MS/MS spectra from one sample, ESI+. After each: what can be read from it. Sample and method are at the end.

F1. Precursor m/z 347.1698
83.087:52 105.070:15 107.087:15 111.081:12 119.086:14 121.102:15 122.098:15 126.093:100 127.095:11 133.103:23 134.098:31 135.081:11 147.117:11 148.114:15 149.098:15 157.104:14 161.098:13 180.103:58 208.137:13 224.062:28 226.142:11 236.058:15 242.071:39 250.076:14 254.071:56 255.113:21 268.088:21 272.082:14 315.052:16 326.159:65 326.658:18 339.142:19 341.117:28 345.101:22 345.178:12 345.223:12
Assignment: Low-mass fragments fit 157.104 C12H13+, 148.114 C10H14N+, 134.098 C9H12N+, 133.103 C10H13+, 122.098 C8H12N+, 121.102 C9H13+, 107.087 C8H11+, 83.087 C6H11+. Formula: undetermined. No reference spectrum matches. Retention 247 s.

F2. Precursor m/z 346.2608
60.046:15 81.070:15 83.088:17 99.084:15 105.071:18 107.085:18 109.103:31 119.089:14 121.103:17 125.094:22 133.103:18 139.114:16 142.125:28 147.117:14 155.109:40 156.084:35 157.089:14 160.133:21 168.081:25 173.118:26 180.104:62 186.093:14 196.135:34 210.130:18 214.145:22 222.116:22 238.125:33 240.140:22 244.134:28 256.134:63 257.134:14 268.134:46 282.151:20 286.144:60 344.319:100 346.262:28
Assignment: Ion formula C18H36NO5+; adduct and structure open. A better scan would help confirm this. Some main peaks are unassigned, so the spectrum may be mixed. Retention 242 s.

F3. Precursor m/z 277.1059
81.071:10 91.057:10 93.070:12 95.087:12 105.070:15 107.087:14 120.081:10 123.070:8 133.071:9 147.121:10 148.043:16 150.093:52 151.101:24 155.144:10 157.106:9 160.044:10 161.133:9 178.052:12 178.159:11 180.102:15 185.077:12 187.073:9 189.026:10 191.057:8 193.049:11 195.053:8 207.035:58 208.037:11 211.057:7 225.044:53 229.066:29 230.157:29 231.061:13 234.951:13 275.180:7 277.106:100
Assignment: Reads as metal adduct ion. (p = 0.55). Retention 235 s.

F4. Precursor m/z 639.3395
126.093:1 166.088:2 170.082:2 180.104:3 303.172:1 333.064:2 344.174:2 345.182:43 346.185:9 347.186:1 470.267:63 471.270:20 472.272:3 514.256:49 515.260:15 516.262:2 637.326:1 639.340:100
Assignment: Best ion formula, uncertain: C34H47N4O8+. (p = 0.66). Retention 231 s.
Peak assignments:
  180.104 C10H14NO2+
  345.182 C19H25N2O4+
  470.267 C26H36N3O5+
  514.256 C27H36N3O7+
  639.340 C34H47N4O8+ (precursor)

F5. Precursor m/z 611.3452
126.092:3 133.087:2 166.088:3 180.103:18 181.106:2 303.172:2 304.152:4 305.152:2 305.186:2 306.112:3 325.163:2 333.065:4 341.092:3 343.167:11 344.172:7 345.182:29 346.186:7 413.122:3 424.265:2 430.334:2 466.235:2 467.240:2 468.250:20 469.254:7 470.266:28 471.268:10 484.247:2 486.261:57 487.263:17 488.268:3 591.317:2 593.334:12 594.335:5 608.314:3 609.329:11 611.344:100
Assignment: Best ion formula, uncertain: C33H47N4O7+. (p = 0.64). Retention 230 s.
Peak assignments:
  126.092 C7H12NO+
  166.088 C9H12NO2+
  180.103 C10H14NO2+
  304.152 C12H22N3O6+
  333.065 C17H9N4O4+
  343.167 C19H23N2O4+
  344.172 C16H26NO7+
  430.334 C27H44NO3+
  466.235 C26H32N3O5+
  468.250 C26H34N3O5+
  470.266 C26H36N3O5+
  486.261 C26H36N3O6+
  593.334 C33H45N4O6+
  611.344 C33H47N4O7+ (precursor)

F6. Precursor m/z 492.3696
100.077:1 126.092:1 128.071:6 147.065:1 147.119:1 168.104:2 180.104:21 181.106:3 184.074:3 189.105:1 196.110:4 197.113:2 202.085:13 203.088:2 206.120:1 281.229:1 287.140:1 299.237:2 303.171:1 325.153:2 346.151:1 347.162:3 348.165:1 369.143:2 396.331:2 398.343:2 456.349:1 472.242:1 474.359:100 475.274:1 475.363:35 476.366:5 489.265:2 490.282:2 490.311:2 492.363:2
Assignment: C29H50NO5+; most likely C29H49NO5 as [M+H]+. No structure assigned. Class: Steroids and steroid derivatives. (p = 0.87). Retention 240 s.
Peak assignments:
  128.071 C6H10NO2+
  180.104 C10H14NO2+
  474.359 C29H48NO4+

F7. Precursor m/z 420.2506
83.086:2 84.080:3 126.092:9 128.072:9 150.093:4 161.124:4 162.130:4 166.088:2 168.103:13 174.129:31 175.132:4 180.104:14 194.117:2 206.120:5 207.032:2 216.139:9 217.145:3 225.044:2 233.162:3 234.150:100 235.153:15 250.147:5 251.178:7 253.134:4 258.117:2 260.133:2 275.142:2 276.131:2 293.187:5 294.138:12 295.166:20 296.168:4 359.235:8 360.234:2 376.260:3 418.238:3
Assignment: Best ion formula, uncertain: C22H34N3O5+. (p = 0.76). Retention 232 s.
Peak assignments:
  126.092 C7H12NO+
  128.072 C6H10NO2+
  162.130 C11H16N+
  168.103 C9H14NO2+
  174.129 C12H16N+
  180.104 C10H14NO2+
  206.120 C12H16NO2+
  216.139 C14H18NO+
  234.150 C14H20NO2+
  250.147 C14H20NO3+
  251.178 C14H23N2O2+
  293.187 C16H25N2O3+
  294.138 C15H20NO5+
  295.166 C15H23N2O4+
  359.235 C21H31N2O3+

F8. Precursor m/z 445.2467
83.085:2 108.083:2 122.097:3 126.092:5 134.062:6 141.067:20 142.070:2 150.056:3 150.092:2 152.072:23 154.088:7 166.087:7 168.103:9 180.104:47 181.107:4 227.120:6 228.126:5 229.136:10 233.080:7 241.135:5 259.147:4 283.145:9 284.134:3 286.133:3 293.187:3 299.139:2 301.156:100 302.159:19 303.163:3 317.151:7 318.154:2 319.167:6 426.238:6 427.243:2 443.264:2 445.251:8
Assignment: Formula candidates: C23H33N4O5+, score 0.09. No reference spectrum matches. Retention 218 s.

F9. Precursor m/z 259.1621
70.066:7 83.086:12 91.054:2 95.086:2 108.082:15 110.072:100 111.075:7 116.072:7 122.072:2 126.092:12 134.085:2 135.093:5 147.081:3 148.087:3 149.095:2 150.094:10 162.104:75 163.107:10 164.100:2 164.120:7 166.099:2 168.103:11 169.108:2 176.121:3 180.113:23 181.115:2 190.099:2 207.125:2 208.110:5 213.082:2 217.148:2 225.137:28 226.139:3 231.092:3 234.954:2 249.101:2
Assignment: Formula: undetermined. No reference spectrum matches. Retention 214 s.

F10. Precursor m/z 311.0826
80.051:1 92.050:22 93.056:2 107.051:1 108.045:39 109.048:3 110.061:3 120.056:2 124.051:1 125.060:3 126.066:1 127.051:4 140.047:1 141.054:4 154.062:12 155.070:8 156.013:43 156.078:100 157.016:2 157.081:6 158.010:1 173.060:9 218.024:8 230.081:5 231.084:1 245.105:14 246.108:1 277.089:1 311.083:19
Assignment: Likely Sulfadimethoxine, COc1cc(NS(=O)(=O)c2ccc(N)cc2)nc(OC)n1 (C12H14N4O4S, [M+H]+). Class: Benzene and substituted derivatives. (p = 0.79). Retention 231 s.
Peak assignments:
  92.050 C6H6N+
  108.045 C6H6NO+
  154.062 C6H8N3O2+
  156.013 C6H6NO2S+
  156.078 C6H10N3O2+
  218.024 C6H8N3O4S+
  245.105 C12H13N4O2+
  311.083 C12H15N4O4S+ (precursor)
Candidates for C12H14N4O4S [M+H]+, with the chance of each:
  Sulfadimethoxine, COc1cc(NS(=O)(=O)c2ccc(N)cc2)nc(OC)n1 (79%)
  sulphamoprine, COc1cc(OC)nc(NS(=O)(=O)c2ccc(N)cc2)n1 (9%)
  Sulfadoxine, COc1ncnc(NS(=O)(=O)c2ccc(N)cc2)c1OC (5%)
  none of these (7%)

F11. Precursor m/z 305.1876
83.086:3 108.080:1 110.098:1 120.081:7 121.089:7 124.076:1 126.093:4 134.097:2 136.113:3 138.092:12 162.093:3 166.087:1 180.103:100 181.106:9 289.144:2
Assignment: Ion formula C17H25N2O3+; adduct and structure open. A better scan would help confirm this. (p = 0.95). Retention 213 s.
Peak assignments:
  120.081 C8H10N+
  126.093 C7H12NO+
  138.092 C8H12NO+
  180.103 C10H14NO2+

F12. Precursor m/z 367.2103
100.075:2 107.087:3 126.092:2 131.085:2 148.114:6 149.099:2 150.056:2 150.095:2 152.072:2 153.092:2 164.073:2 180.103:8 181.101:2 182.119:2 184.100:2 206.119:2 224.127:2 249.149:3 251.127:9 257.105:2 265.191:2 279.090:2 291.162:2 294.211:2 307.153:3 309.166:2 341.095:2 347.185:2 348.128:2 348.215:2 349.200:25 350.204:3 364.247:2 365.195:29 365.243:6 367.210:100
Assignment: Best ion formula, uncertain: C18H32NaO6+. A better scan would help confirm this. Retention 229 s.

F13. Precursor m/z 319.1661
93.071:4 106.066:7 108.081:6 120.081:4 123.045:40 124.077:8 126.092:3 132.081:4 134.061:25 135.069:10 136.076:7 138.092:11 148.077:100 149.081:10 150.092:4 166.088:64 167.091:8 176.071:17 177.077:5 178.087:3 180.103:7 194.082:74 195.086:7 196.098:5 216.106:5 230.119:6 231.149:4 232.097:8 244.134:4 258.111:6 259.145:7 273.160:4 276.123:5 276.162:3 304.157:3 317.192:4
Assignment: C17H23N2O4+; most likely C17H22N2O4 as [M+H]+. No structure assigned. (p = 0.85). Retention 226 s.
Peak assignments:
  106.066 C7H8N+
  108.081 C7H10N+
  120.081 C8H10N+
  123.045 C7H7O2+
  124.077 C7H10NO+
  134.061 C8H8NO+
  136.076 C8H10NO+
  138.092 C8H12NO+
  148.077 C9H10NO+
  166.088 C9H12NO2+
  176.071 C10H10NO2+
  180.103 C10H14NO2+
  194.082 C10H12NO3+
  196.098 C10H14NO3+
  230.119 C14H16NO2+
  232.097 C13H14NO3+
  244.134 C15H18NO2+
  259.145 C15H19N2O2+
  273.160 C16H21N2O2+
  276.123 C15H18NO4+

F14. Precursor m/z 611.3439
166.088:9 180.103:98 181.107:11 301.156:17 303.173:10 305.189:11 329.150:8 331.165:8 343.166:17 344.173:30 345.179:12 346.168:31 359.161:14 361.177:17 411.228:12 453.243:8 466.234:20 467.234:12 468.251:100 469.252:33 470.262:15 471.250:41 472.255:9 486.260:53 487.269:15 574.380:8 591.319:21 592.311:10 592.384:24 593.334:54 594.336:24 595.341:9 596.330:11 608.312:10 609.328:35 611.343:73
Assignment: Mass differences fit H2O to 593.334. Formula: undetermined. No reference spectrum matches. Retention 238 s.

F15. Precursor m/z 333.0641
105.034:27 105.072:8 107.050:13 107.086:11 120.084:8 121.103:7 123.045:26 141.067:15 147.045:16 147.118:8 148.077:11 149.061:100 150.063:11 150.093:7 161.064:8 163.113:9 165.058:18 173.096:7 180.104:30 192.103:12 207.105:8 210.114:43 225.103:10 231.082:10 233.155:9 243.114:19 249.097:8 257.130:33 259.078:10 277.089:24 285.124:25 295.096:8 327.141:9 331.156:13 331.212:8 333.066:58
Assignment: Likely Sulfadimethoxine, COc1cc(NS(=O)(=O)c2ccc(N)cc2)nc(OC)n1 or a close isomer (C12H14N4O4S, [M+Na]+). A better scan would help confirm this. (p = 0.70). Retention 232 s.
Peak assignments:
  105.034 C7H5O+
  105.072 C8H9+
  107.050 C7H7O+
  107.086 C8H11+
  121.103 C9H13+
  123.045 C7H7O2+
  147.045 C9H7O2+
  148.077 C9H10NO+
  149.061 C9H9O2+
  150.093 C9H12NO+
  173.096 C10H14NaO+
  180.104 C10H14NO2+
  192.103 C11H14NO2+
  210.114 C9H14N4O2+•
  231.082 C10H14N3NaS+•
  333.066 C12H14N4NaO4S+ (precursor)
Candidates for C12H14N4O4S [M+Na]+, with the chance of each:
  Sulfadimethoxine, COc1cc(NS(=O)(=O)c2ccc(N)cc2)nc(OC)n1 (23%)
  none of these (77%)

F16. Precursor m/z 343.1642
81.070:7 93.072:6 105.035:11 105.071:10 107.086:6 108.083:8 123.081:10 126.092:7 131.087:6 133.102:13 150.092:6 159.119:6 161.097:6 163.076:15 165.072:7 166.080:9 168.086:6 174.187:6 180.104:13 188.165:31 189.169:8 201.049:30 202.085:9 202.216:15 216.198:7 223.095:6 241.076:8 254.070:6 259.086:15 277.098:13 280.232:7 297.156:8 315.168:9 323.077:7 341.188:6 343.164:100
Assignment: C17H24N2NaO4+; most likely C17H24N2O4 as [M+Na]+. No structure assigned. Another ion of the same compound would help confirm this. (p = 0.81). Retention 236 s.
Peak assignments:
  81.070 C6H9+
  93.072 C7H9+
  105.035 C7H5O+
  105.071 C8H9+
  107.086 C8H11+
  108.083 C7H10N+
  123.081 C8H11O+
  126.092 C7H12NO+
  131.087 C10H11+
  133.102 C10H13+
  150.092 C9H12NO+
  159.119 C12H15+
  161.097 C11H13O+
  163.076 C10H11O2+
  165.072 C13H9+
  166.080 C13H10+•
  180.104 C10H14NO2+
  202.085 C10H13NNaO2+
  223.095 C10H16NaO4+
  343.164 C17H24N2NaO4+ (precursor)

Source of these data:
Organism or sample type: Homo sapiens
Acquired on: impact
Preparation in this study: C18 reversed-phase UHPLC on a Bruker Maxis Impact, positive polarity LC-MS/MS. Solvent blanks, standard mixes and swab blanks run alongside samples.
Sample: method: C18 RP-UHPLC, positive mode, Bruker Maxis Impact; material: Stool
Dataset: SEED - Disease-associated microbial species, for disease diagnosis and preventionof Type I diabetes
